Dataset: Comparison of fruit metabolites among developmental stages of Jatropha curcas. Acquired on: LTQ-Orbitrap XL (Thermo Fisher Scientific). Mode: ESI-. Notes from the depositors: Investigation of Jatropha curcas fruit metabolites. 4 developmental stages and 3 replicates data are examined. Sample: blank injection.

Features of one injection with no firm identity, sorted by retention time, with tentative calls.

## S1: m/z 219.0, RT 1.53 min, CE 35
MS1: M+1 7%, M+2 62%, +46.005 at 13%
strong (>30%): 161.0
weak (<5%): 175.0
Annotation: [M-H]- of C8H6Cl2O3; best candidate, uncertain: 2,4-Dichlorophenoxyacetic acid, O=C(O)COc1ccc(Cl)cc1Cl.

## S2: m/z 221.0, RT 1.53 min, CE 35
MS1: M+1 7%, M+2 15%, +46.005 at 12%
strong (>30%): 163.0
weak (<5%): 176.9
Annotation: Tentative composition C8H5Cl2O3-. What was isolated is the M+2 isotope of that ion.

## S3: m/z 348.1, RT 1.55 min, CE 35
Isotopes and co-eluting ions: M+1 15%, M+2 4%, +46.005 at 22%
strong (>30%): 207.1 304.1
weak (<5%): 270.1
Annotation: Tentatively Ampicillin, CC1(C)SC2C(NC(=O)C(N)c3ccccc3)C(=O)N2C1C(=O)O or a related isomer (C16H19N3O4S, [M-H]-).
Candidates for C16H19N3O4S [M-H]-, with the chance of each: Ampicillin, CC1(C)SC2C(NC(=O)C(N)c3ccccc3)C(=O)N2C1C(=O)O 0.32; Penicillin T, CC1(C)SC2C(NC(=O)Cc3ccc(N)cc3)C(=O)N2C1C(=O)O 0.03; something else 0.65
